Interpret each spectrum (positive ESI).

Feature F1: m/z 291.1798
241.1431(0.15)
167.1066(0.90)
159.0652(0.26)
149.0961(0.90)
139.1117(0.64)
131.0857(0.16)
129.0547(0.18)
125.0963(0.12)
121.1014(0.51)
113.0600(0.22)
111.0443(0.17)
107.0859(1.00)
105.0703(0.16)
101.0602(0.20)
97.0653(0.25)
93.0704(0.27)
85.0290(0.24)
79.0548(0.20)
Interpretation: Ion C14H27O6+, likely [M+H]+ of C14H26O6; structure open. Elutes at 5.6 min.
Fragment ions: 241.1431 C13H21O4+; 159.0652 C7H11O4+; 149.0961 C10H13O+; 139.1117 C9H15O+; 131.0857 C10H11+; 129.0547 C6H9O3+; 125.0963 C8H13O+; 113.0600 C6H9O2+; 111.0443 C6H7O2+; 107.0859 C8H11+; 105.0703 C8H9+; 101.0602 C5H9O2+; 97.0653 C6H9O+; 93.0704 C7H9+; 85.0290 C4H5O2+; 79.0548 C6H7+

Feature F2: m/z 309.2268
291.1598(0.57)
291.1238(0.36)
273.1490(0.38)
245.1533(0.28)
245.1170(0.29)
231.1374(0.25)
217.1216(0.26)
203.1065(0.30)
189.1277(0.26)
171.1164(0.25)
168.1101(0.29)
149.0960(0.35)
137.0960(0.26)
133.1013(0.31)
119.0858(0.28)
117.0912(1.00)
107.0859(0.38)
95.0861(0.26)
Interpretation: Best ion formula, uncertain: C15H33O6+. Elutes at 5.6 min.
Fragment ions: 149.0960 C10H13O+; 137.0960 C9H13O+; 119.0858 C9H11+; 117.0912 C6H13O2+; 107.0859 C8H11+; 95.0861 C7H11+

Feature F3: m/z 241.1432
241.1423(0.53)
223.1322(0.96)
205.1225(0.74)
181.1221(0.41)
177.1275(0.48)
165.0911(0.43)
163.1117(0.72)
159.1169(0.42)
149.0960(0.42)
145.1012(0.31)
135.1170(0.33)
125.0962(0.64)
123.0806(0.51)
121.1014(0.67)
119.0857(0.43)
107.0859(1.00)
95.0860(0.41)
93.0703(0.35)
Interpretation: Neutral losses: H2O to 223.1322, 2 H2O to 205.1225, C2H4O2 to 181.1221, CH2O2 + H2O to 177.1275. By mass alone: 163.1117 C11H15O+, 149.0960 C10H13O+, 135.1170 C10H15+, 125.0962 C8H13O+, 123.0806 C8H11O+, 119.0857 C9H11+, 107.0859 C8H11+, 95.0860 C7H11+, 93.0703 C7H9+. Elutes at 5.6 min.

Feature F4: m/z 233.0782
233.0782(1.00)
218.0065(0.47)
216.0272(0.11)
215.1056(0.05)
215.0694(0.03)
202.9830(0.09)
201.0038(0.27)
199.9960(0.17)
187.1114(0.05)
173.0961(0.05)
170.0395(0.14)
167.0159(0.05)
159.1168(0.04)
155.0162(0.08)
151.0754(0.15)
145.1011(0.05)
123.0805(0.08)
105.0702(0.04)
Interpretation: Best ion formula, uncertain: C11H14NaO4+. A better scan would help confirm this. Elutes at 5.6 min.

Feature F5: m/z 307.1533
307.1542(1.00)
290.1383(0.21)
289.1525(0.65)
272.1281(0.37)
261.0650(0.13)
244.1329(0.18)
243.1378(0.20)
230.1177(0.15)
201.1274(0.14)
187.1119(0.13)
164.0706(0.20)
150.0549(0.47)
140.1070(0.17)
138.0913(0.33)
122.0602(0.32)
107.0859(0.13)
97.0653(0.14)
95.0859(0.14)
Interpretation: Ion C17H23O5+, likely [M+H]+ of C17H22O5; structure open. Elutes at 5.7 min.

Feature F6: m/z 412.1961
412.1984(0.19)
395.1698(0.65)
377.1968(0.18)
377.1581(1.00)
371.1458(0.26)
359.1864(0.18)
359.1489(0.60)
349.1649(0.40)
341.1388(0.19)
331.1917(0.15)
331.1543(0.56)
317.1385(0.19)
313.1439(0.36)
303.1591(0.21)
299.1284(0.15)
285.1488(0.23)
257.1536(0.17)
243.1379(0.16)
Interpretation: Ion C20H30NO8+, likely [M+NH4]+ of C20H26O8; structure open. Elutes at 5.7 min.
Fragment ions: 412.1984 C20H30NO8+ (precursor); 395.1698 C20H27O8+; 359.1489 C20H23O6+; 349.1649 C19H25O6+; 341.1388 C20H21O5+; 331.1543 C19H23O5+; 317.1385 C18H21O5+; 313.1439 C19H21O4+; 303.1591 C18H23O4+; 299.1284 C18H19O4+; 285.1488 C18H21O3+; 257.1536 C17H21O2+; 243.1379 C16H19O2+

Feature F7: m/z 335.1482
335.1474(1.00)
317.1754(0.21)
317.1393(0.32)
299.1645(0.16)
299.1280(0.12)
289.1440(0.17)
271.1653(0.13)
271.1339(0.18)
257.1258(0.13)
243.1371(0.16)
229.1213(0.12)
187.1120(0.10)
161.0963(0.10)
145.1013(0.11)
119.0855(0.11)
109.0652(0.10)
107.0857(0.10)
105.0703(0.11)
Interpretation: Neutral losses: H2O to 317.1393, 2 H2O to 299.1280, CH2O2 to 289.1440, CH2O2 + H2O to 271.1339. By mass alone: 119.0855 C9H11+, 109.0652 C7H9O+, 107.0857 C8H11+, 105.0703 C8H9+. Elutes at 5.7 min.

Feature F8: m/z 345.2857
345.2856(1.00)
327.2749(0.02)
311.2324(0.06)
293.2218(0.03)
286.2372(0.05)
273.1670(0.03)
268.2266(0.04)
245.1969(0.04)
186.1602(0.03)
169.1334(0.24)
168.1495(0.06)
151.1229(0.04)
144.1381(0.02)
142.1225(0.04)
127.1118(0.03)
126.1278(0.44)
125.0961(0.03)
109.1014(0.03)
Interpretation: Ranked ion formulas (unconfirmed): C17H37N4O3+ (73% of fragment height). The first would be C17H36N4O3 as [M+H]+. If C17H37N4O3+: fragments: 245.1969 C11H25N4O2+, 186.1602 C9H20N3O+, 169.1334 C9H17N2O+, 168.1495 C9H18N3+, 151.1229 C9H15N2+, 144.1381 C8H18NO+, 142.1225 C8H16NO+, 127.1118 C8H15O+, 126.1278 C8H16N+, 125.0961 C8H13O+, 109.1014 C8H13+. Elutes at 5.7 min.

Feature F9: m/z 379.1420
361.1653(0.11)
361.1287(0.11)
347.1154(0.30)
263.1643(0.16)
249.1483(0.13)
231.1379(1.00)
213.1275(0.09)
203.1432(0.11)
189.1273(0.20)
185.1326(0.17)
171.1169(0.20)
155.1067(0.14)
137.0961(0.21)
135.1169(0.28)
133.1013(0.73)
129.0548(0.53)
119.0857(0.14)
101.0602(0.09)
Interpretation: Ranked ion formulas (unconfirmed): C19H24ClN2O4+ (89% of fragment height). By mass alone: 171.1169 C13H15+, 155.1067 C9H15O2+, 137.0961 C9H13O+, 135.1169 C10H15+, 129.0548 C6H9O3+, 119.0857 C9H11+, 101.0602 C5H9O2+. Elutes at 5.8 min.

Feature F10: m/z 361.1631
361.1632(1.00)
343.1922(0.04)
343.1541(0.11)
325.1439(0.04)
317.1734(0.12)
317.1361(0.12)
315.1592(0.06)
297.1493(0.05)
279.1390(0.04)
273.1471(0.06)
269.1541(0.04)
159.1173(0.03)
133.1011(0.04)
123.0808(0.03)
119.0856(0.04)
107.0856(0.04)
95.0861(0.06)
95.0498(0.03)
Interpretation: Best ion formula, uncertain: C18H26NaO6+. Elutes at 5.8 min.
Fragment ions: 361.1632 C18H26NaO6+ (precursor); 317.1734 C17H26NaO4+; 317.1361 C16H22NaO5+; 273.1471 C15H22NaO3+; 269.1541 C18H21O2+; 159.1173 C12H15+; 123.0808 C8H11O+; 119.0856 C9H11+; 107.0856 C8H11+; 95.0861 C7H11+; 95.0498 C6H7O+

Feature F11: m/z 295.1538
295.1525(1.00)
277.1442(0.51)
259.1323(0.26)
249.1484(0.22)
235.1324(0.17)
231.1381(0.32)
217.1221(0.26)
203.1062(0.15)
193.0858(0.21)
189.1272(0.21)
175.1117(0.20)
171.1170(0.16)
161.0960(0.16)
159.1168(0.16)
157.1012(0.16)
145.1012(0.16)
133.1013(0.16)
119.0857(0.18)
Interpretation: Neutral losses: H2O to 277.1442, 2 H2O to 259.1323, CH2O2 to 249.1484, CH2O2 + H2O to 231.1381. By mass alone: 171.1170 C13H15+, 161.0960 C11H13O+, 159.1168 C12H15+, 157.1012 C12H13+, 119.0857 C9H11+. Elutes at 5.8 min.

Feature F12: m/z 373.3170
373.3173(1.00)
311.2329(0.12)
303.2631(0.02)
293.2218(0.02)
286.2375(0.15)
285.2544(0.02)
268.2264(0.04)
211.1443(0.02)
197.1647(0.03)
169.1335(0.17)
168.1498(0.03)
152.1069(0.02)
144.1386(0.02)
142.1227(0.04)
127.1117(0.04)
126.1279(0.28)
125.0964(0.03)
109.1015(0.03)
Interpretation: Ranked ion formulas (unconfirmed): C19H41N4O3+ (78% of fragment height). The first would be C19H40N4O3 as [M+H]+. If C19H41N4O3+: peaks explained: 286.2375 C16H32NO3+, 285.2544 C16H33N2O2+, 197.1647 C11H21N2O+, 169.1335 C9H17N2O+, 168.1498 C9H18N3+, 152.1069 C9H14NO+, 144.1386 C8H18NO+, 142.1227 C8H16NO+, 127.1117 C8H15O+, 126.1279 C8H16N+, 125.0964 C8H13O+, 109.1015 C8H13+. Elutes at 5.9 min.

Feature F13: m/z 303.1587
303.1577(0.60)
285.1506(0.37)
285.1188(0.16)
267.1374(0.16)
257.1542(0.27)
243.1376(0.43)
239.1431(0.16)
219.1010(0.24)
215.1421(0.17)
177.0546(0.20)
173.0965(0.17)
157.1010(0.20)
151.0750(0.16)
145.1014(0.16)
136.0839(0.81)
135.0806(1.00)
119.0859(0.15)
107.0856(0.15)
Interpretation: Neutral losses: CH2O2 to 257.1542, C2H4O2 to 243.1376, CH2O2 + H2O to 239.1431, C6H10O4 to 157.1010. By mass alone: 135.0806 C9H11O+, 119.0859 C9H11+, 107.0856 C8H11+. Elutes at 6.0 min.

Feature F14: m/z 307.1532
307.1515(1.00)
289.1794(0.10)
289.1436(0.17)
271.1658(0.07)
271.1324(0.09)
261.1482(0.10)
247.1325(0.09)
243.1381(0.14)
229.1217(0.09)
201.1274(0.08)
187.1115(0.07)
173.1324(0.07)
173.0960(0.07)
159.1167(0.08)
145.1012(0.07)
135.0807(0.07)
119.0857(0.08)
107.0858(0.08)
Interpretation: Neutral losses: H2O to 289.1436, CH2O2 to 261.1482, C2H4O2 to 247.1325, CH2O2 + H2O to 243.1381. By mass alone: 173.1324 C13H17+, 159.1167 C12H15+, 135.0807 C9H11O+, 119.0857 C9H11+, 107.0858 C8H11+. Elutes at 6.1 min.

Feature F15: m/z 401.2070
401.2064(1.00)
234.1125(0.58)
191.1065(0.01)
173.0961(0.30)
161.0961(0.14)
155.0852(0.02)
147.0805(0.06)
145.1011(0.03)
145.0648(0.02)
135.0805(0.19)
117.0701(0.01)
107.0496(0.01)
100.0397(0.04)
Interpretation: Ion C22H29N2O5+, likely [M+H]+ of C22H28N2O5; structure open. Elutes at 6.1 min.
Fragment ions: 401.2064 C22H29N2O5+ (precursor); 234.1125 C13H16NO3+; 173.0961 C12H13O+; 161.0961 C11H13O+; 147.0805 C10H11O+; 135.0805 C9H11O+; 100.0397 C4H6NO2+
Ranked candidates for C22H28N2O5 [M+H]+: CC(Cc1ccc(OCC2CNC(=O)O2)cc1)NCC(O)COc1ccccc1 (in silico), p=20%; not listed, p=80%

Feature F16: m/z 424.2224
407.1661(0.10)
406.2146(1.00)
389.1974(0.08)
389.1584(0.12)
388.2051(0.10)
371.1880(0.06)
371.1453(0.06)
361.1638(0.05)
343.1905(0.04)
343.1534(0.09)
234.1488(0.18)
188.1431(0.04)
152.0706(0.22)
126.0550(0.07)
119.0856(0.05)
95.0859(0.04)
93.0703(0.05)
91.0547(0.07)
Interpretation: Ranked ion formulas (unconfirmed): C24H30N3O4+ (61% of fragment height). The first would be C24H29N3O4 as [M+H]+. If C24H30N3O4+: assigned ions: 406.2146 C24H28N3O3+, 343.1905 C21H27O4+, 234.1488 C14H20NO2+, 188.1431 C13H18N+, 152.0706 C8H10NO2+, 126.0550 C6H8NO2+, 119.0856 C9H11+, 95.0859 C7H11+, 93.0703 C7H9+, 91.0547 C7H7+. Elutes at 6.2 min.

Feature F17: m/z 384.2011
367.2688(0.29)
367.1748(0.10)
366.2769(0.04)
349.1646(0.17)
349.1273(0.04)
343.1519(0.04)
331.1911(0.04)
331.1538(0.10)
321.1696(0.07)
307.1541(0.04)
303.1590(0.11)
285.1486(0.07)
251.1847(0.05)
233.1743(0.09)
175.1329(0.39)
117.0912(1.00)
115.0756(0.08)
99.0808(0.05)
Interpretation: Ion C19H30NO7+, likely [M+NH4]+ of C19H26O7; structure open. Elutes at 6.2 min.
Fragment ions: 367.1748 C19H27O7+; 349.1646 C19H25O6+; 331.1538 C19H23O5+; 321.1696 C18H25O5+; 303.1590 C18H23O4+; 285.1486 C18H21O3+; 233.1743 C12H25O4+; 175.1329 C9H19O3+; 117.0912 C6H13O2+; 115.0756 C6H11O2+; 99.0808 C6H11O+

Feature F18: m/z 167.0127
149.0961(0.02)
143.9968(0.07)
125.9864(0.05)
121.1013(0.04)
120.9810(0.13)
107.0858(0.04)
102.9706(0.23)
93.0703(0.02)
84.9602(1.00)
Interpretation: Likely inorganic or metal-containing ion. Elutes at 6.2 min.

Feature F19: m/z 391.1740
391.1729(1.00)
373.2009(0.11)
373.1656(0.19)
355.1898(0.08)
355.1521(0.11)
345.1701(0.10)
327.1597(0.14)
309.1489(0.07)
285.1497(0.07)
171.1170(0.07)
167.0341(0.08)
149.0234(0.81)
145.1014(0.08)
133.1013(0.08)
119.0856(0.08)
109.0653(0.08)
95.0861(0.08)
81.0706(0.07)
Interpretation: Ranked ion formulas (unconfirmed): C21H27O7+ (78% of fragment height). The first would be C21H26O7 as [M+H]+. If C21H27O7+: fragment formulas: 373.1656 C21H25O6+, 345.1701 C20H25O5+, 327.1597 C20H23O4+, 309.1489 C20H21O3+, 285.1497 C18H21O3+, 171.1170 C13H15+, 167.0341 C8H7O4+, 149.0234 C8H5O3+, 119.0856 C9H11+, 109.0653 C7H9O+, 95.0861 C7H11+, 81.0706 C6H9+. Neutral losses: H2O to 373.1656, CH2O2 to 345.1701, CH2O2 + H2O to 327.1597. Elutes at 6.3 min.

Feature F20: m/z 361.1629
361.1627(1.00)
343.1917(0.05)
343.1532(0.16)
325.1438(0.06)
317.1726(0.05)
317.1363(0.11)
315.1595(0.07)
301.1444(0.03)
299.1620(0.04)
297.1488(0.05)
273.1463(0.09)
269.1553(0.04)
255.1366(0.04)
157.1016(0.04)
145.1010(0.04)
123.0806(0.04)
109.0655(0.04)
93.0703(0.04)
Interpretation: Best ion formula, uncertain: C18H26NaO6+. Elutes at 6.3 min.
Fragment ions: 361.1627 C18H26NaO6+ (precursor); 343.1532 C18H24NaO5+; 317.1726 C17H26NaO4+; 317.1363 C16H22NaO5+; 301.1444 C18H21O4+; 299.1620 C17H24NaO3+; 273.1463 C15H22NaO3+; 255.1366 C15H20NaO2+; 157.1016 C12H13+; 123.0806 C8H11O+; 109.0655 C7H9O+; 93.0703 C7H9+

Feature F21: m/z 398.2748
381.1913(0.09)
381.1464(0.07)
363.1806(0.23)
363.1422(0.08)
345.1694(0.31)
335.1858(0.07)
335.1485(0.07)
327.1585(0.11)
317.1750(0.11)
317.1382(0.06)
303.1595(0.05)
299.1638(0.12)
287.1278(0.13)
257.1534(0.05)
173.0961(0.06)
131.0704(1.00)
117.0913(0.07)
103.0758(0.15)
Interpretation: Ion C18H40NO8+, likely [M+NH4]+ of C18H36O8; structure open. Elutes at 6.3 min.
Fragment ions: 173.0961 C12H13O+; 131.0704 C6H11O3+; 117.0913 C6H13O2+; 103.0758 C5H11O2+
Ranked candidates for C18H36O8 [M+NH4]+: CC(O)COC(C)COC(C)COC(C)COC(C)COC(C)C(=O)O (in silico), p=13%; CC(O)COC(C)COC(C)COC(C)C(=O)OC(C)COC(C)CO, p=4%; not listed, p=83%

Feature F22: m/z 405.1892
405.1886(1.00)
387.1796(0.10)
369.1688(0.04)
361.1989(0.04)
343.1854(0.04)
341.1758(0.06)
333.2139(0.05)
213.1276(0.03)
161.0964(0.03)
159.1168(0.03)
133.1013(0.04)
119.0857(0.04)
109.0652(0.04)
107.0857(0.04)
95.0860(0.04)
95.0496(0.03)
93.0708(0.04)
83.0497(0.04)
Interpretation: Neutral losses: H2O to 387.1796, 2 H2O to 369.1688. By mass alone: 159.1168 C12H15+, 119.0857 C9H11+, 109.0652 C7H9O+, 107.0857 C8H11+, 95.0860 C7H11+, 95.0496 C6H7O+, 83.0497 C5H7O+. Elutes at 6.4 min.

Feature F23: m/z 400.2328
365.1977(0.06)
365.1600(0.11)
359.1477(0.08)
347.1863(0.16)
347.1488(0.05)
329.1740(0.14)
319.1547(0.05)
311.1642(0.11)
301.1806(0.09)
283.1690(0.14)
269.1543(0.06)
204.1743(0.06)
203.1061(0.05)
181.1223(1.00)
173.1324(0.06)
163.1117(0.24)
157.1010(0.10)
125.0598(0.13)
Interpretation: Best ion formula, uncertain: C20H34NO7+. Another ion of the same compound would help confirm this. Elutes at 6.4 min.
Fragment ions: 365.1977 C20H29O6+; 347.1863 C20H27O5+; 319.1547 C18H23O5+; 311.1642 C20H23O3+; 301.1806 C19H25O3+; 283.1690 C19H23O2+; 269.1543 C18H21O2+; 204.1743 C14H22N+; 181.1223 C11H17O2+; 173.1324 C13H17+; 163.1117 C11H15O+; 157.1010 C12H13+; 125.0598 C7H9O2+

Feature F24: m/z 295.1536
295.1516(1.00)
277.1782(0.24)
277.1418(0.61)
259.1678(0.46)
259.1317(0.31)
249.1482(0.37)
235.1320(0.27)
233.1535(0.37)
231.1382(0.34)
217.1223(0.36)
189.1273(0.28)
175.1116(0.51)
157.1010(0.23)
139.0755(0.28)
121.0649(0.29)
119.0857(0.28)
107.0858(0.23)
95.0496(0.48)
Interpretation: Neutral losses: CH2O2 to 249.1482, CH2O2 + H2O to 231.1382. By mass alone: 157.1010 C12H13+, 121.0649 C8H9O+, 119.0857 C9H11+, 107.0858 C8H11+, 95.0496 C6H7O+. Elutes at 6.4 min.

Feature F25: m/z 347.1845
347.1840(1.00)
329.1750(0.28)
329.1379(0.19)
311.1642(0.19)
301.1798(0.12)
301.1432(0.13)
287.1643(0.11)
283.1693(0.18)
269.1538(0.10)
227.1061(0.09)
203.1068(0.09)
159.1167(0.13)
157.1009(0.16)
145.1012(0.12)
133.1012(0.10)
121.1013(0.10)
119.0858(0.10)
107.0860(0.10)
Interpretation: Neutral losses: H2O to 329.1750, 2 H2O to 311.1642, C2H6O to 301.1432, CH2O2 + H2O to 283.1693. By mass alone: 159.1167 C12H15+, 119.0858 C9H11+, 107.0860 C8H11+. Elutes at 6.4 min.

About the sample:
Source given for the study: environmental samples
Acquired on: Q Exactive
Preparation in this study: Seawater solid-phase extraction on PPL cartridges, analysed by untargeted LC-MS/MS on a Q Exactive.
Material: coastal sea water DOM
Extract: PPL solid-phase extraction
Data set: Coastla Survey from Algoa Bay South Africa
